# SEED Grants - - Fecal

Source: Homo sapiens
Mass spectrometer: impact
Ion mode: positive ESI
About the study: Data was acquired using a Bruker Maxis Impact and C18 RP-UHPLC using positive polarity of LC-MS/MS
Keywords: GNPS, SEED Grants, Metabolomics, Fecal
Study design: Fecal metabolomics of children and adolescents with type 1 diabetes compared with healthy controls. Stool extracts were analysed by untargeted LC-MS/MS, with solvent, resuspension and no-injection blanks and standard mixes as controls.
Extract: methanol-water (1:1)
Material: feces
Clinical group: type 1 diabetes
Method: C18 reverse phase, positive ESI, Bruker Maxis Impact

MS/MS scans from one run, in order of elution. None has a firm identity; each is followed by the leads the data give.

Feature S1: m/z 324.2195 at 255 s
138.056, 11 <C7H8NO2+>
139.064, 3
149.097, 3
151.062, 2
152.072, 4 <C8H10NO2+>
194.119, 7 <C11H16NO2+>
195.128, 10
215.022, 2
221.108, 2
229.076, 2
247.088, 2
261.197, 3
277.191, 3
278.214, 8 <C17H28NO2+>
279.213, 4
305.231, 4
306.209, 89 <C18H28NO3+>
307.215, 12
321.171, 2
322.176, 5
324.220, 100 <precursor>
Ion C18H30NO4+, likely [M+H]+ of C18H29NO4; structure open. This scan alone may not settle the call.

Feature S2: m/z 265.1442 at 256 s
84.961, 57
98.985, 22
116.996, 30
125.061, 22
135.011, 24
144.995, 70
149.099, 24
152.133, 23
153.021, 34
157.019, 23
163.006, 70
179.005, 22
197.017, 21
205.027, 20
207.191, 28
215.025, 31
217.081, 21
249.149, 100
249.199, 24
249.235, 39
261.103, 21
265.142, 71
Ion formula probably C15H21O4+. This scan alone may not settle the call. Much of the strong signal is not assigned to this ion.

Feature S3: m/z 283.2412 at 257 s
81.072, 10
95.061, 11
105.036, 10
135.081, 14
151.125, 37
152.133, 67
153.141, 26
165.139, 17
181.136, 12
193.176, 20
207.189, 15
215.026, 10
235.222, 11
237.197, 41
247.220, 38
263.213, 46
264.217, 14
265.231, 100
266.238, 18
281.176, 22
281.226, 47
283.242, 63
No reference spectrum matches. Formula: undetermined. Losses from the precursor: H2O to 265.231, 2 H2O to 247.220, C2H6O to 237.197. By mass alone: 153.141 C9H17N2+, 151.125 C9H15N2+, 95.061 C5H7N2+.

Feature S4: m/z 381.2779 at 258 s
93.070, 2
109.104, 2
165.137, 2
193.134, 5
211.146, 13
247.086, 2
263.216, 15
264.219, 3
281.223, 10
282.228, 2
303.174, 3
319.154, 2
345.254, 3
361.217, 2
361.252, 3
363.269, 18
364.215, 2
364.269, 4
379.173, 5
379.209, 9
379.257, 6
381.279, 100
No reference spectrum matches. Candidate ion formulas, none certain: C19H42O5P+ 0.15. Losses from the precursor: H2O to 363.269, 2 H2O to 345.254.

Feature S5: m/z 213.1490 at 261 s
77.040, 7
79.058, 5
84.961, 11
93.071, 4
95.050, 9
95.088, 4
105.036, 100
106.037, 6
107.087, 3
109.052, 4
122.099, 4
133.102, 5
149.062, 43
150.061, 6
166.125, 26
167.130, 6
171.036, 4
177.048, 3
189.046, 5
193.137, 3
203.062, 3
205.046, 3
Ion formula probably C12H21O3+. This spectrum alone may not be enough to confirm it. Much of the strong signal is not assigned to this ion.

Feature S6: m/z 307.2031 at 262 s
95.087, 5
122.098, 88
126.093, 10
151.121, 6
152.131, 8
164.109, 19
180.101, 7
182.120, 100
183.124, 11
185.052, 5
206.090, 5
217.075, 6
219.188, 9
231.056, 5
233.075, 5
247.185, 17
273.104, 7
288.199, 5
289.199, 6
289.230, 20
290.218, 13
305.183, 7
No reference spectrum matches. Formula: undetermined. By mass alone: 122.098 C8H12N+, 95.087 C7H11+.

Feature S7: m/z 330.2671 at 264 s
67.056, 3
83.088, 3
95.087, 5 <C7H11+>
105.034, 11 <C7H5O+>
109.102, 13 <C8H13+>
110.105, 3
121.103, 5 <C9H13+>
125.099, 4
126.129, 5 <C8H16N+>
142.162, 7
144.140, 100 <C8H18NO+>
145.145, 7
149.062, 24
158.157, 4
166.124, 8 <C10H16NO+>
182.158, 3
184.135, 26 <C10H18NO2+>
202.149, 5
245.073, 4
263.079, 3
312.251, 4 <C18H34NO3+>
328.244, 3
Ion formula probably C18H36NO4+. This scan alone may not settle the call.

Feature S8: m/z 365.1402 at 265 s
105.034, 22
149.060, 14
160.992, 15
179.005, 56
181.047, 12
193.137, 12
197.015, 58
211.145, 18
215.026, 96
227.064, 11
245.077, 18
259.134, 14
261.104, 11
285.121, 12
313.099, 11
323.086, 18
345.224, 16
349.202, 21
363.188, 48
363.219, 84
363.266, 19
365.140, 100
Ion formula probably C20H22NaO5+. This ion alone may not settle the call. Much of the strong signal is not assigned to this ion.

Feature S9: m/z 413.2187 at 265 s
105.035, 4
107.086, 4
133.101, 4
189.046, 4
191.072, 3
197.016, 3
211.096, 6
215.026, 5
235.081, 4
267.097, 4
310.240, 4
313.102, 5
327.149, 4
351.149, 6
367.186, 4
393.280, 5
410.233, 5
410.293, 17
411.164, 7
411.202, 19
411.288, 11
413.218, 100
Ion formula probably C19H34NaO8+. This ion alone may not settle the call.

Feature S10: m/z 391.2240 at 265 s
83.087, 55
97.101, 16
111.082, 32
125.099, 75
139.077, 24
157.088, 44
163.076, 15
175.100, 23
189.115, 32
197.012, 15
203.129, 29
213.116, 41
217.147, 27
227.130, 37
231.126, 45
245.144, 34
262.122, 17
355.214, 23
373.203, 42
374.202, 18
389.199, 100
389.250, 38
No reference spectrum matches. Formula: undetermined. By mass alone: 97.101 C7H13+, 83.087 C6H11+.

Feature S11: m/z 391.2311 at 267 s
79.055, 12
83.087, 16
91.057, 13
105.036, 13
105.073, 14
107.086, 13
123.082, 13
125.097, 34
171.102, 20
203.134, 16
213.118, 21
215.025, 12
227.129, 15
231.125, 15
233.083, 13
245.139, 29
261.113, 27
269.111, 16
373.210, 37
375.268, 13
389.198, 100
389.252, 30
Ion formula probably C19H35O8+. This scan alone may not settle the call.

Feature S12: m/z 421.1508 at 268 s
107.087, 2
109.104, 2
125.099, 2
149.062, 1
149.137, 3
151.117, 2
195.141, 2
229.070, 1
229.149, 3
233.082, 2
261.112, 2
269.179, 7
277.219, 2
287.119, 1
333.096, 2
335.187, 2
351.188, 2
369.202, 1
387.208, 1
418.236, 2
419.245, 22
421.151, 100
Ion formula probably C19H26NaO9+. This ion alone may not settle the call.

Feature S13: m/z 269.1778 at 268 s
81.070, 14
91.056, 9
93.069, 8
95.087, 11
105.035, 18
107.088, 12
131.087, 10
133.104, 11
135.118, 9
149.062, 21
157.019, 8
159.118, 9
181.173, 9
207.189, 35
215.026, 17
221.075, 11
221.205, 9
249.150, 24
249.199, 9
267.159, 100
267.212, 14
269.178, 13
Ion formula probably C15H25O4+. This scan alone may not settle the call.

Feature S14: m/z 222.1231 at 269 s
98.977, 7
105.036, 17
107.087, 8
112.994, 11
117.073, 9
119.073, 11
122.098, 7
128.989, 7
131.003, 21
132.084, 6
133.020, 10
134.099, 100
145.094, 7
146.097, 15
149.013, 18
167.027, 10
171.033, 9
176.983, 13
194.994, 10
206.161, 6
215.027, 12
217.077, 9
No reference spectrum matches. Formula: undetermined. By mass alone: 122.098 C8H12N+, 107.087 C8H11+.

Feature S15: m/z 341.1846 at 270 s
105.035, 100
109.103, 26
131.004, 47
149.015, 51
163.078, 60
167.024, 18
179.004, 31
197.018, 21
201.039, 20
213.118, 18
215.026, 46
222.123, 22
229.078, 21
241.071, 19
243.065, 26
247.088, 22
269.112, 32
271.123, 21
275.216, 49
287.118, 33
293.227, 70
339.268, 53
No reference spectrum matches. Formula: undetermined.
